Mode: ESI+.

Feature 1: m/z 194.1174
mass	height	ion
58.0655	169	C3H8N+ (loss of C8H8O2)
107.0488	34	C7H7O+ (loss of C4H9NO)
135.0438	573	C8H7O2+ (loss of C3H9N)
152.1069	94	C9H14NO+ (loss of C2H2O)
180.1017	51	C10H14NO2+ (loss of CH2)
194.1173	1000	precursor
Annotation: Tentatively (4-carboxyphenyl)methyl-trimethylazanium, C[N+](C)(C)Cc1ccc(C(=O)O)cc1 (C11H16NO2, [M]+). Eluted at 5.8 min.
Chance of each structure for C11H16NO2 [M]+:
(4-carboxyphenyl)methyl-trimethylazanium, C[N+](C)(C)Cc1ccc(C(=O)O)cc1: 0.56
(3-carboxyphenyl)methyl-trimethylazanium, C[N+](C)(C)Cc1cccc(C(=O)O)c1: 0.06
other: 0.38

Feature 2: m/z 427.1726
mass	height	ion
233.9597	44
239.0667	62	C13H12NaO3+ (loss of C9H16O4)
258.0648	42
282.9677	50
299.0885	719	C15H16NaO5+ (loss of C7H12O2)
427.1726	1000	precursor
Annotation: Tentatively Asteltoxin C, COc1cc(=O)oc(C=CC=CC=CC2OC3OC(C)C(C)(O)C3(C)C2O)c1C (C22H28O7, [M+Na]+). Eluted at 4.9 min.
Chance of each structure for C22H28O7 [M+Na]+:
Asteltoxin C, COc1cc(=O)oc(C=CC=CC=CC2OC3OC(C)C(C)(O)C3(C)C2O)c1C: 0.52
other: 0.48

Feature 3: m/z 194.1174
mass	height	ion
58.0655	195	C3H8N+ (loss of C8H8O2)
107.0488	37	C7H7O+ (loss of C4H9NO)
135.0439	632	C8H7O2+ (loss of C3H9N)
194.1173	1000	precursor
Annotation: Tentatively (4-carboxyphenyl)methyl-trimethylazanium, C[N+](C)(C)Cc1ccc(C(=O)O)cc1 (C11H16NO2, [M]+). Eluted at 6.9 min.
Chance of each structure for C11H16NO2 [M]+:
(4-carboxyphenyl)methyl-trimethylazanium, C[N+](C)(C)Cc1ccc(C(=O)O)cc1: 0.58
(3-carboxyphenyl)methyl-trimethylazanium, C[N+](C)(C)Cc1cccc(C(=O)O)c1: 0.06
other: 0.36

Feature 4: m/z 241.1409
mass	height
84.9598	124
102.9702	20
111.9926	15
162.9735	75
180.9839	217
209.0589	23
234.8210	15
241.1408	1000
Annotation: Likely inorganic or metal-containing ion. Eluted at 4.1 min.

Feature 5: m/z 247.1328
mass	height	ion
105.0702	47	C8H9+ (loss of C7H10O3)
107.0854	27	C8H11+ (loss of C7H8O3)
119.0853	77	C9H11+ (loss of C6H8O3)
124.0868	298
129.0697	38	C10H9+ (loss of C5H10O3)
131.0855	24	C10H11+ (loss of C5H8O3)
133.0647	43	C9H9O+ (loss of C6H10O2)
133.1011	31	C10H13+ (loss of C5H6O3)
135.0802	31	C9H11O+ (loss of C6H8O2)
144.0931	47	C11H12+•
147.0803	302	C10H11O+ (loss of C5H8O2)
148.0874	20
157.1010	23	C12H13+ (loss of C3H6O3)
159.1166	21	C12H15+ (loss of C3H4O3)
161.0960	464	C11H13O+ (loss of C4H6O2)
162.1039	82	C11H14O+•
173.1325	24	C13H17+ (loss of C2H2O3)
247.1328	1000	precursor
Annotation: C15H19O3+; most likely C15H18O3 as [M+H]+. No structure assigned. Eluted at 6.5 min.
Chance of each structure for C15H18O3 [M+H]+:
Leucodin, CC1=CC(=O)C2=C(C)CCC3C(C)C(=O)OC3C12: 0.12
C=C1C(=O)OC2CC(C)C3CC(=O)C(C)=C3CC12: 0.04
other: 0.84

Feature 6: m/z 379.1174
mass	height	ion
116.9618	56
177.8394	52
320.1041	65
321.0731	276
330.0889	56
336.0993	1000	C20H16O5+•
346.0866	59
351.1212	72
361.1062	92	C22H17O5+ (loss of H2O)
379.1172	755	precursor
Annotation: C22H19O6+; most likely C22H18O6 as [M+H]+. No structure assigned. Eluted at 6.9 min.
Chance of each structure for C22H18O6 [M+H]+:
COc1cc2oc3c(OC)c(-c4ccccc4)c(C=O)c(O)c3c2cc1OC (in silico): 0.15
COc1cc2c(cc1OC)-c1c(c(C=O)cc3ccc(O)c(OC)c13)C2=CO: 0.05
other: 0.80

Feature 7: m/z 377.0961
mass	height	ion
70.0411	25
73.9294	32
127.1112	33	C8H15O+
156.0778	40	C9H11NNa+
233.0155	30
239.0455	91	C8H12N2NaO3S+ (loss of C8H10S)
265.0941	33
281.0950	31	C13H17N2O3S+ (loss of C3H5NaS)
281.8060	37
283.1051	609	C14H16N2NaO3+ (loss of C2H6S2)
284.0601	87
299.0820	134	C14H16N2NaO2S+ (loss of C2H6OS)
329.0942	46
377.0962	1000	precursor
Annotation: [M+Na]+ of C16H22N2O3S2; probably Gliovictin, CSC1(CO)C(=O)N(C)C(Cc2ccccc2)(SC)C(=O)N1C or a near isomer. Class: Carboxylic acids and derivatives. Eluted at 4.1 min.
Chance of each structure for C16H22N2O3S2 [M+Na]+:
Gliovictin, CSC1(CO)C(=O)N(C)C(Cc2ccccc2)(SC)C(=O)N1C: 0.72
CSC1(CO)NC(=O)C(Cc2ccccc2C)(SC)N(C)C1=O (in silico): 0.03
other: 0.25

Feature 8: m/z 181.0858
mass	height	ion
84.9598	92
136.0518	219	C8H8O2+•
138.0674	46
151.0753	997	C9H11O2+ (loss of CH2O)
153.0909	66	C9H13O2+ (loss of CO)
181.0857	1000	precursor
Annotation: Tentatively (2,4,5-trimethoxyphenyl)methanol, COc1cc(OC)c(OC)cc1CO (C10H14O4, [M+H-H2O]+). Class: Phenol ethers. Eluted at 2.7 min.
Chance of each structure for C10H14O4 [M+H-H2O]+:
(2,4,5-trimethoxyphenyl)methanol, COc1cc(OC)c(OC)cc1CO: 0.68
(2,3,6-trimethoxyphenyl)methanol, COc1ccc(OC)c(OC)c1CO: 0.08
other: 0.24

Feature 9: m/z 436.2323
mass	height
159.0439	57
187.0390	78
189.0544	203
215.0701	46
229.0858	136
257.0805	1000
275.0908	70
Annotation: C23H34NO7+; most likely C23H30O7 as [M+NH4]+. No structure assigned. Much of the strong signal is not assigned to this ion. Eluted at 6.6 min.

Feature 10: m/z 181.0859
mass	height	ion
83.0128	26	C4H3O2+ (loss of C6H10O)
84.9598	37
107.0492	11	C7H7O+ (loss of C3H6O2)
107.0854	9	C8H11+ (loss of C2H2O3)
117.0698	17	C9H9+ (loss of CH2O2 + H2O)
125.0596	148	C7H9O2+ (loss of C3H4O)
135.0802	51	C9H11O+ (loss of CH2O2)
145.0648	20	C10H9O+ (loss of 2 H2O)
148.0518	9
153.0909	32	C9H13O2+ (loss of CO)
163.0753	181	C10H11O2+ (loss of H2O)
165.0545	22	C9H9O3+ (loss of CH4)
179.0699	9
181.0857	1000	precursor
Annotation: [M+H]+ of C10H12O3; a weak lead is 6-ethyl-2,4-dihydroxy-3-methylbenzaldehyde, CCc1cc(O)c(C)c(O)c1C=O or something close to it. Class: Organooxygen compounds. Eluted at 5.4 min.
Chance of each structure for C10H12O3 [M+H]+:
6-ethyl-2,4-dihydroxy-3-methylbenzaldehyde, CCc1cc(O)c(C)c(O)c1C=O: 0.28
2-ethyl-4,6-dihydroxy-3-methylbenzaldehyde, CCc1c(C)c(O)cc(O)c1C=O: 0.04
other: 0.68

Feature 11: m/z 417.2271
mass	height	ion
143.0849	91	C11H11+
145.1006	90	C11H13+
147.1167	98	C11H15+
157.1014	130	C12H13+
177.0077	80
201.1633	91	C15H21+
335.1972	87
363.1945	176	C24H27O3+ (loss of 3 H2O)
417.2276	1000	precursor
Annotation: Likely Arenobufagin, CC12CCC(O)CC1CCC1C2C(O)C(=O)C2(C)C(c3ccc(=O)oc3)CCC12O (C24H32O6, [M+H]+). Class: Steroids and steroid derivatives. Eluted at 2.7 min.
Chance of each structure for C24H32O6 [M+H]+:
Arenobufagin, CC12CCC(O)CC1CCC1C2C(O)C(=O)C2(C)C(c3ccc(=O)oc3)CCC12O: 0.71
Hellebrigenin, CC12CCC3C(CCC4(O)CC(O)CCC34C=O)C1(O)CCC2c1ccc(=O)oc1: 0.07
CC12C(O)CC(O)CC1CCC1C2CC(O)C2(C)C(c3ccc(=O)oc3)CC3OC312: 0.03
CC12C(O)CC(O)CC1CCC1C2CCC2(C)C(c3ccc(=O)oc3)C(O)C3OC132: 0.03
Desacetylcinobufotalin, CC12CCC(O)CC1(O)CCC1C2CCC2(C)C(c3ccc(=O)oc3)C(O)C3OC132: 0.03
other: 0.13

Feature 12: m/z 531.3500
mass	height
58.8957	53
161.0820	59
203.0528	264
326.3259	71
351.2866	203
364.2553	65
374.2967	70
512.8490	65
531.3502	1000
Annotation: Precursor loses C6H12O6 to 351.2866. By mass alone: 161.0820 C8H9N4+. No confident formula. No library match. Eluted at 4.4 min.

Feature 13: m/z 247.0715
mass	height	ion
124.0868	471
132.0441	68	C8H6NO+ (loss of C4H5NO3)
133.0285	80	C8H5O2+ (loss of C4H6N2O2)
146.0599	88	C9H8NO+ (loss of C3H3NO3)
147.0437	21	C9H7O2+ (loss of C3H4N2O2)
148.0392	118	C8H6NO2+ (loss of C4H5NO2)
160.0386	26	C9H6NO2+ (loss of C3H5NO2)
161.0230	59	C9H5O3+ (loss of C3H6N2O)
162.0548	147	C9H8NO2+ (loss of C3H3NO2)
164.0338	43	C8H6NO3+ (loss of C4H5NO)
173.0235	52
174.0785	21
176.0335	78	C9H6NO3+ (loss of C3H5NO)
178.0497	41	C9H8NO3+ (loss of C3H3NO)
188.0340	28	C10H6NO3+ (loss of C2H5NO)
190.0495	286	C10H8NO3+ (loss of C2H3NO)
191.0811	66	C10H11N2O2+ (loss of C2O2)
192.0290	37	C9H6NO4+ (loss of C3H5N)
194.0445	74	C9H8NO4+ (loss of C3H3N)
201.0653	181	C11H9N2O2+ (loss of CH2O2)
205.0607	23	C10H9N2O3+ (loss of C2H2O)
219.0767	115	C11H11N2O3+ (loss of CO)
229.0611	24	C12H9N2O3+ (loss of H2O)
230.0684	151	C12H10N2O3+•
247.0711	1000	precursor
Annotation: C12H11N2O4+; most likely C12H10N2O4 as [M+H]+. No structure assigned. Eluted at 7.5 min.

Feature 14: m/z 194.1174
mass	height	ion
58.0655	188	C3H8N+ (loss of C8H8O2)
107.0489	34	C7H7O+ (loss of C4H9NO)
135.0439	613	C8H7O2+ (loss of C3H9N)
194.1173	1000	precursor
Annotation: Tentatively (4-carboxyphenyl)methyl-trimethylazanium, C[N+](C)(C)Cc1ccc(C(=O)O)cc1 (C11H16NO2, [M]+). Eluted at 6.5 min.
Chance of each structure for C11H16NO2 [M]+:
(4-carboxyphenyl)methyl-trimethylazanium, C[N+](C)(C)Cc1ccc(C(=O)O)cc1: 0.58
(3-carboxyphenyl)methyl-trimethylazanium, C[N+](C)(C)Cc1cccc(C(=O)O)c1: 0.06
other: 0.36

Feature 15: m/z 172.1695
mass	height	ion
57.0703	116	C4H9+ (loss of C6H13NO)
60.0448	133	C2H6NO+ (loss of C8H16)
69.0700	15	C5H9+ (loss of C5H13NO)
71.0858	108	C5H11+ (loss of C5H11NO)
72.0813	9	C4H10N+ (loss of C6H12O)
85.1013	9	C6H13+ (loss of C4H9NO)
88.0757	66	C4H10NO+ (loss of C6H12)
102.0913	215	C5H12NO+ (loss of C5H10)
116.1069	58	C6H14NO+ (loss of C4H8)
130.1222	10	C7H16NO+ (loss of C3H6)
130.9666	9
148.9683	14
148.9773	14
172.1694	1000	precursor
Annotation: Tentatively the lipid FA 10:0 amide (C10H21NO, [M+H]+). Eluted at 7.0 min.

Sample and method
MS platform: Q Exactive
Study design: Benchmarking dataset of NIH natural product library plates pooled and run on a Q Exactive. Runs vary in in-source fragmentation energy and MS2 collision energy. No biological groups are compared.
Preparation in this study: Pooled natural product library plates 8, 10, 18, 20 and 28 analysed by LC-MS/MS on a Q Exactive with varying in-source fragmentation energies and ddMS2 collision energies.
Material: NIH natural products library pooled plates 8, 10, 18, 20, 28
Run type: standard
Method: ddMS2 without in-source fragmentation
Data set: IIN - Benchmarking dataset - NIH Natural Products - Dilutions and in-source fragmentation experiments
